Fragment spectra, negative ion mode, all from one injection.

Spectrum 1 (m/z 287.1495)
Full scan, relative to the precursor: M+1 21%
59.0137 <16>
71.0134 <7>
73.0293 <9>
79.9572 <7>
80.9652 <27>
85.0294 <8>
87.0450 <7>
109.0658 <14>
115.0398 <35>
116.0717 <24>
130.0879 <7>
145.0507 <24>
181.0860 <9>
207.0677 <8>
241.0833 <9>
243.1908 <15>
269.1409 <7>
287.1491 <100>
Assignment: Best ion formula, uncertain: C14H23O6-. Observed at 3.3 min. Collision energy 30.
Peak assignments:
59.0137 C2H3O2-
71.0134 C3H3O2-
73.0293 C3H5O2-
85.0294 C4H5O2-
87.0450 C4H7O2-
109.0658 C7H9O- (loss of C7H14O5)
115.0398 C5H7O3- (loss of C9H16O3)
145.0507 C6H9O4- (loss of C8H14O2)
181.0860 C10H13O3- (loss of C4H10O3)
287.1491 C14H23O6- precursor

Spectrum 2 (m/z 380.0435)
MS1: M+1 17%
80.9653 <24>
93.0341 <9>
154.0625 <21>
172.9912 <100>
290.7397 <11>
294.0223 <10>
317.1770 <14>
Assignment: Formula candidates: C16H14NO8S- (score 0.38, explains 64%). Observed at 3.4 min. Collision energy 30.

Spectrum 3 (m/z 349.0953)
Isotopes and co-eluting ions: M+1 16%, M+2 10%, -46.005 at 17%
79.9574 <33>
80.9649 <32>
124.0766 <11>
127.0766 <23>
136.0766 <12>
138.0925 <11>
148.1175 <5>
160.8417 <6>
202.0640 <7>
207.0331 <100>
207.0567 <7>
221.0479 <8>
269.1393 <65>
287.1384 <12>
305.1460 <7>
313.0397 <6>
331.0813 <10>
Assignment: Mass differences fit SO3 to 269.1393. Formula candidates: C14H21O8S- (score 0.45, explains 54%). Observed at 3.4 min. Collision energy 30.

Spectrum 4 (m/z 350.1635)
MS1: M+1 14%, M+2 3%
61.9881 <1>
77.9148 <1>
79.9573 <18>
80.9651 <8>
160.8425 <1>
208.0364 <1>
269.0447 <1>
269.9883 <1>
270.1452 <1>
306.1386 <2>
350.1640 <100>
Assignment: Formula candidates: C15H28NO6S- (score 0.77, explains 53%). The first would be C15H29NO6S as [M-H]-. Observed at 3.4 min. Collision energy 30.

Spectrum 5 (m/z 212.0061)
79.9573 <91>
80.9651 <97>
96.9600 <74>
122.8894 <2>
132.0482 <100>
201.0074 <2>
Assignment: Reads as inorganic or metal-containing ion. Observed at 3.5 min. Collision energy 30.

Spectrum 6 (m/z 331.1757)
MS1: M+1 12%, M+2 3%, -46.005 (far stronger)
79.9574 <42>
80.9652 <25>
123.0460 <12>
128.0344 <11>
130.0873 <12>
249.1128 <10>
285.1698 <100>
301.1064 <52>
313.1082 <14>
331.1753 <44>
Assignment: Best ion formula, uncertain: C16H27O7-. Observed at 3.5 min. Collision energy 30.

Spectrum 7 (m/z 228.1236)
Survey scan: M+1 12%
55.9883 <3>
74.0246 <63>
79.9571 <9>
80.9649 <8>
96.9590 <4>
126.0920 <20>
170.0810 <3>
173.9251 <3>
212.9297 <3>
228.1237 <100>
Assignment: Likely formula C11H19NO4 ([M-H]-, ion C11H18NO4-). Likely class: Carboxylic acids and derivatives. A better scan would help confirm this. Observed at 3.5 min. Collision energy 30.
Possible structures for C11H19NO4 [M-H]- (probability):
CCC(=O)CCCCCC(=O)NCC(=O)O (in silico): 0.10
none of these: 0.90
Peak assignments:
74.0246 C2H4NO2- (loss of C9H14O2)
126.0920 C7H12NO- (loss of C4H6O3)
170.0810 C8H12NO3- (loss of C3H6O)
228.1237 C11H18NO4- precursor

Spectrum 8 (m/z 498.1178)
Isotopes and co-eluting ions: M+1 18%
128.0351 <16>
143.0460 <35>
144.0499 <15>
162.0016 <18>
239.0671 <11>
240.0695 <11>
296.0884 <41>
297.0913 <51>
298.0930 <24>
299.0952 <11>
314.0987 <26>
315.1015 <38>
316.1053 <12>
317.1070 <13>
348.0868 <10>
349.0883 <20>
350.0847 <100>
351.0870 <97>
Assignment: Not annotated. Observed at 3.5 min. Collision energy 30.

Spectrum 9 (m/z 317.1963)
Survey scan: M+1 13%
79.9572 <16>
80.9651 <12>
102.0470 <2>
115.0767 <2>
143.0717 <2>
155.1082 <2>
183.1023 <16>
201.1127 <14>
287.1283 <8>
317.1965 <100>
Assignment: Best ion formula, uncertain: C16H29O6-. Observed at 3.5 min. Collision energy 30.
Peak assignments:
102.0470 C8H6-•
115.0767 C6H11O2-
143.0717 C7H11O3- (loss of C9H18O3)
155.1082 C9H15O2- (loss of C7H14O4)
183.1023 C10H15O3- (loss of C6H14O3)
201.1127 C10H17O4- (loss of C6H12O2)
317.1965 C16H29O6- precursor

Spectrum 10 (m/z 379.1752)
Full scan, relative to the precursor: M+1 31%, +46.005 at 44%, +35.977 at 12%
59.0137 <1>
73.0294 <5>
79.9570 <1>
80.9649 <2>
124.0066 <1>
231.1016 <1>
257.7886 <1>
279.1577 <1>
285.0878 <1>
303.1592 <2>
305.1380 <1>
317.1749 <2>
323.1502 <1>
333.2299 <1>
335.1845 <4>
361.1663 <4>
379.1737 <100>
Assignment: Ion formula C20H27O7-; adduct and structure open. Observed at 3.6 min. Collision energy 30.

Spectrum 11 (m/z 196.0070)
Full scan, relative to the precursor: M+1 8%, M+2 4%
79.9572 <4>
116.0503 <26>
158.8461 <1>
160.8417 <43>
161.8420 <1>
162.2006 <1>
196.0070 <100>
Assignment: Ion formula C8H6NO3S-; adduct and structure open. A better scan would help confirm this. Observed at 3.6 min. Collision energy 30.

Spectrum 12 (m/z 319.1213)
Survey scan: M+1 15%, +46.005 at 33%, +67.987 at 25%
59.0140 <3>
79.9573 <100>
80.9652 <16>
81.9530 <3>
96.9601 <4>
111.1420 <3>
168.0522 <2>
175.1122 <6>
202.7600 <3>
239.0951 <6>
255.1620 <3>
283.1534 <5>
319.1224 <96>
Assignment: Best ion formula, uncertain: C14H23O6S-. Observed at 3.6 min. Collision energy 30.
Peak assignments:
80.9652 HO3S-
175.1122 C12H15O- (loss of C2H8O5S)
239.0951 C9H19O5S- (loss of C5H4O)
319.1224 C14H23O6S- precursor

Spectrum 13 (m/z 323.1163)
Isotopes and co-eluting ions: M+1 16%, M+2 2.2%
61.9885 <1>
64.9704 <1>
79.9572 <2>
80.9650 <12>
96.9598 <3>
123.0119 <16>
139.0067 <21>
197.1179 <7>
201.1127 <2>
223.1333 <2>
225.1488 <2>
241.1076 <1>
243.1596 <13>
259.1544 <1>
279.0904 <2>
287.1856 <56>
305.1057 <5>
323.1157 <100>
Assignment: Best ion formula, uncertain: C13H23O7S-. Another ion of the same compound would help confirm this. Observed at 3.6 min. Collision energy 30.
Peak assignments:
80.9650 HO3S-
96.9598 HO4S-
123.0119 C3H7O3S-
139.0067 C3H7O4S- (loss of C10H16O3)
197.1179 C11H17O3- (loss of C2H6O4S)
243.1596 C13H23O4- (loss of SO3)
305.1057 C13H21O6S- (loss of H2O)
323.1157 C13H23O7S- precursor

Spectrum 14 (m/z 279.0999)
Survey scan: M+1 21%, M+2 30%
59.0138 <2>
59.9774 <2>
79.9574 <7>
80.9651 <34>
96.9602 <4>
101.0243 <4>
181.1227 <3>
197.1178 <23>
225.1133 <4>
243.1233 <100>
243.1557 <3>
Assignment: Best ion formula, uncertain: C12H20ClO5-. Observed at 3.6 min. Collision energy 30.
Peak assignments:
101.0243 C4H5O3- (loss of C8H15ClO2)
197.1178 C11H17O3- (loss of CH3ClO2)
243.1233 C12H19O5- (loss of HCl)

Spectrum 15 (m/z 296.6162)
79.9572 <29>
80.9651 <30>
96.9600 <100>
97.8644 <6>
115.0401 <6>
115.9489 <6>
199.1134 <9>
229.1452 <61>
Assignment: Reads as inorganic or metal-containing ion. Observed at 3.6 min. Collision energy 30.

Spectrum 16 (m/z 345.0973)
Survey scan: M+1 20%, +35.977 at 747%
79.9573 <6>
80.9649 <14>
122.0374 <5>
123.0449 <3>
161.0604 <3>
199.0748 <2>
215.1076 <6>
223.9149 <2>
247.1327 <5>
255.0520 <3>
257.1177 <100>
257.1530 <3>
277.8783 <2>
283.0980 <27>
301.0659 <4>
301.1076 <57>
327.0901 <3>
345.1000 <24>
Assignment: Likely formula C18H18O7 ([M-H]-, ion C18H17O7-). Observed at 3.6 min. Collision energy 30.
Peak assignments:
215.1076 C14H15O2- (loss of C4H2O5)
257.1177 C16H17O3- (loss of C2O4)
283.0980 C17H15O4- (loss of CH2O3)
301.1076 C17H17O5- (loss of CO2)
345.1000 C18H17O7- precursor

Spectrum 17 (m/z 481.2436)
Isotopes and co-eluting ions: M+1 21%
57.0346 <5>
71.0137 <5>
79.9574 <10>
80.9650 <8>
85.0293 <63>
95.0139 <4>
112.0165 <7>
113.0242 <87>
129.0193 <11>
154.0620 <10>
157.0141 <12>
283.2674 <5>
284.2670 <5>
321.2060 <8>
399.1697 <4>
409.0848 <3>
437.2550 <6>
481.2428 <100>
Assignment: Likely formula C25H38O9 ([M-H]-, ion C25H37O9-). Observed at 3.7 min. Collision energy 30.
Possible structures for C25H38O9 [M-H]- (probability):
11-beta-hydroxyandrosterone-3-glucuronide, CC12CC(O)C3C(CCC4CC(OC5OC(C(=O)O)C(O)C(O)C5O)CCC43C)C1CCC2=O: 0.13
none of these: 0.87
Peak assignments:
57.0346 C3H5O-
71.0137 C3H3O2-
85.0293 C4H5O2-
95.0139 C5H3O2-
113.0242 C5H5O3-
129.0193 C5H5O4-
157.0141 C6H5O5-
321.2060 C19H29O4- (loss of C6H8O5)
481.2428 C25H37O9- precursor

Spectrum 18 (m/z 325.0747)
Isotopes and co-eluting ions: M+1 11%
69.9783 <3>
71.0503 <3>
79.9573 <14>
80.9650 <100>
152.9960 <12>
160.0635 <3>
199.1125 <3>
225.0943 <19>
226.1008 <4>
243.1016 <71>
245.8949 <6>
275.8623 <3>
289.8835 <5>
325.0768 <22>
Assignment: Formula candidates: C15H17O6S- (score 0.52, explains 57%). The first would be C15H18O6S as [M-H]-. If C15H17O6S-: peaks explained: 243.1016 C15H15O3-, 225.0943 C12H17O2S-, 80.9650 HO3S-. Observed at 3.7 min. Collision energy 30.

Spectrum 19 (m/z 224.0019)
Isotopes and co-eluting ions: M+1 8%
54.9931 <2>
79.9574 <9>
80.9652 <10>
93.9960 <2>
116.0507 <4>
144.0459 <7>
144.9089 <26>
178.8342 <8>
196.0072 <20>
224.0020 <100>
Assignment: Likely formula C9H7NO4S ([M-H]-, ion C9H6NO4S-). Likely class: Indoles and derivatives. Observed at 3.7 min. Collision energy 30.
Possible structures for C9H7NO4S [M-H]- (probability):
3-formyl-1H-indole-2-sulfonic acid, O=Cc1c(S(=O)(=O)O)[nH]c2ccccc12: 0.05
3-formyl-1H-indole-5-sulfonic acid, O=Cc1c[nH]c2ccc(S(=O)(=O)O)cc12: 0.05
2-formyl-1H-indole-3-sulfonic acid, O=Cc1[nH]c2ccccc2c1S(=O)(=O)O: 0.04
none of these: 0.86
Peak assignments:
80.9652 HO3S- (loss of C9H5NO)
116.0507 C8H6N- (loss of CO4S)
144.0459 C9H6NO- (loss of SO3)
196.0072 C8H6NO3S- (loss of CO)
224.0020 C9H6NO4S- precursor

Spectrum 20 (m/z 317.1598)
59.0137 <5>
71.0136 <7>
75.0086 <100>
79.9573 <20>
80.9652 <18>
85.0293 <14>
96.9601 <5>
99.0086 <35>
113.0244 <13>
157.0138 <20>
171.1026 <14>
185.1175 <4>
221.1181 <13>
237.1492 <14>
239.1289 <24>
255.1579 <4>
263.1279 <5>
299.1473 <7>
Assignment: Best ion formula, uncertain: C15H25O7-. The spectrum may be mixed. Observed at 3.7 min. Collision energy 30.
Peak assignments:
59.0137 C2H3O2-
71.0136 C3H3O2-
75.0086 C2H3O3-
85.0293 C4H5O2-
99.0086 C4H3O3-
113.0244 C5H5O3-
157.0138 C6H5O5- (loss of C9H20O2)
171.1026 C9H15O3- (loss of C6H10O4)
185.1175 C10H17O3- (loss of C5H8O4)
221.1181 C13H17O3- (loss of C2H8O4)
237.1492 C14H21O3- (loss of CH4O4)
239.1289 C13H19O4- (loss of C2H6O3)
263.1279 C15H19O4- (loss of 3 H2O)

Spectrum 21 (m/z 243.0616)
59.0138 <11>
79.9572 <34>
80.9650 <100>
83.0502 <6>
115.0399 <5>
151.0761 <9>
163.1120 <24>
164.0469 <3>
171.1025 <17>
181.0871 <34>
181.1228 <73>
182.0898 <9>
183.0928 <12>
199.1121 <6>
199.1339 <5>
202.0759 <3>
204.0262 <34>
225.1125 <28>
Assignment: No confident match or formula. The spectrum may be mixed. Observed at 3.7 min. Collision energy 30.

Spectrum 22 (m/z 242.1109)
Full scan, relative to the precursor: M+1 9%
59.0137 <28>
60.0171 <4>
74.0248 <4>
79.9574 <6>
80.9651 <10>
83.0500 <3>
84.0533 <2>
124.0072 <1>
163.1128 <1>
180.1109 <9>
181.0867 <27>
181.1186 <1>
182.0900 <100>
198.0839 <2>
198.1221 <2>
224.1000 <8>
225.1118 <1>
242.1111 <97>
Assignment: Ion formula C12H17O5-; adduct and structure open. The selected precursor is its M+1 isotope peak. Observed at 3.7 min. Collision energy 30.

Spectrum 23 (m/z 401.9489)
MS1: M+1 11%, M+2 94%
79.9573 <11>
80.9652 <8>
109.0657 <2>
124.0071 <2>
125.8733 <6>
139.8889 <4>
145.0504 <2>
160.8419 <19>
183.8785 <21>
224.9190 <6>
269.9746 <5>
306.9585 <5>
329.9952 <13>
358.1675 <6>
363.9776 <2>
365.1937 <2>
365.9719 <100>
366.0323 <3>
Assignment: Reads as inorganic or metal-containing ion. Observed at 3.7 min. Collision energy 30.

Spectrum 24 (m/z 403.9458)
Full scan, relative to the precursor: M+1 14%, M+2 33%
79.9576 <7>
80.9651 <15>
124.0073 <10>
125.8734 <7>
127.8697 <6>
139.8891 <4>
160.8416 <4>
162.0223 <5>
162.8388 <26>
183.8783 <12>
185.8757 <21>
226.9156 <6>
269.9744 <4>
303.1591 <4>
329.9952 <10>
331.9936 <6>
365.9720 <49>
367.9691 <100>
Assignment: Reads as inorganic or metal-containing ion. Observed at 3.7 min. Collision energy 30.

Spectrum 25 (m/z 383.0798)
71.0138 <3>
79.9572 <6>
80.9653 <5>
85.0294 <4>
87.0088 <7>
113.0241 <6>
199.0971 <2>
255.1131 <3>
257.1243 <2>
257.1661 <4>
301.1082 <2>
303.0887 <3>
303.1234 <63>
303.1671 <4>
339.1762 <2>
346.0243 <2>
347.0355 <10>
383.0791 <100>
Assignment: Best ion formula, uncertain: C17H19O8S-. The spectrum may be mixed. Observed at 3.7 min. Collision energy 30.
Peak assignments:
71.0138 C3H3O2-
80.9653 HO3S-
85.0294 C4H5O2-
87.0088 C3H3O3-
113.0241 C5H5O3-
303.1234 C17H19O5- (loss of SO3)
383.0791 C17H19O8S- precursor

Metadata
Species: Mus musculus
MS platform: Thermo Orbitrap Exploris 120
Strain: C57BL/6J
Extract: 80% methanol-water
Treatment: sodium fluoride (gavage)
Dose: 12 mg/kg
Material: ileal contents
Time: 8 weeks
Study: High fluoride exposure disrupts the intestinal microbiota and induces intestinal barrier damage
